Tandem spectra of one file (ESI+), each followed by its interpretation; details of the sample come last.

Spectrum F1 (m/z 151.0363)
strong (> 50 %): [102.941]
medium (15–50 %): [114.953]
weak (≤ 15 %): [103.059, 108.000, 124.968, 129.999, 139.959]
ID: Reads as inorganic or metal-containing ion. This scan alone may not settle the call. It comes off at 25.2 min.

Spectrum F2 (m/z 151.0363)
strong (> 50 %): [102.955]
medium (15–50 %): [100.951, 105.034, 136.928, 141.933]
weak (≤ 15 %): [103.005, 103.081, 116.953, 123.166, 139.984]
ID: Reads as inorganic or metal-containing ion. This scan alone may not settle the call. It comes off at 25.4 min.

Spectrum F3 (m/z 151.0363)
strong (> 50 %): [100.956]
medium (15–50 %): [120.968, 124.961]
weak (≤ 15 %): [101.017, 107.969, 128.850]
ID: Reads as inorganic or metal-containing ion. It comes off at 25.5 min.

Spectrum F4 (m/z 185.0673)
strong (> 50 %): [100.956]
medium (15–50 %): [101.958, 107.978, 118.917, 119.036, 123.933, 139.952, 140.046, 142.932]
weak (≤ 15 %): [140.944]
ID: Precursor loses CH3NO to 140.046. No formula scored well. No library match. It comes off at 26.1 min.

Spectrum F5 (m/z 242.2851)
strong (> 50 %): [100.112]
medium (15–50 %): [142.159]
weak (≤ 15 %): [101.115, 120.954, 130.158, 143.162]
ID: Tentatively Tetrabutylammonium, CCCC[N+](CCCC)(CCCC)CCCC (C16H36N, [M]+). Likely class: Organonitrogen compounds. This scan alone may not settle the call. It comes off at 26.4 min.
Ranked candidates for C16H36N [M]+: Tetrabutylammonium, CCCC[N+](CCCC)(CCCC)CCCC: 0.53; other: 0.47
Annotated peaks: 142.159: C9H20N+; 100.112: C6H14N+

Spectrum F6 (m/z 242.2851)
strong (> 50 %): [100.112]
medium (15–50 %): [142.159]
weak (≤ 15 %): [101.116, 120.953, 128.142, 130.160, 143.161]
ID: Ranked ion formulas (unconfirmed): C16H36N+ (47% of fragment height). If C16H36N+: fragments: 142.159 C9H20N+, 130.160 C8H20N+, 100.112 C6H14N+. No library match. It comes off at 26.6 min.

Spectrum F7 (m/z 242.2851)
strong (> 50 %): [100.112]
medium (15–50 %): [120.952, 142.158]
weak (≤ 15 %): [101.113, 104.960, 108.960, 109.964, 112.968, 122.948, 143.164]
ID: Ranked ion formulas (unconfirmed): C16H36N+ (23% of fragment height). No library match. It comes off at 27.0 min.

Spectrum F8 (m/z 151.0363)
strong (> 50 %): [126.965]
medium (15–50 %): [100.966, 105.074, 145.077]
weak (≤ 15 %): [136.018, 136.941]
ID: Reads as inorganic or metal-containing ion. This scan alone may not settle the call. It comes off at 28.2 min.

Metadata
Mass spectrometer: 6530 QTOF/MS
Run type: blank
Title: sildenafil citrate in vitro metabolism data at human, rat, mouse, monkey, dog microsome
Tags: sildenafil, liver microsome, metabolite, metabolism
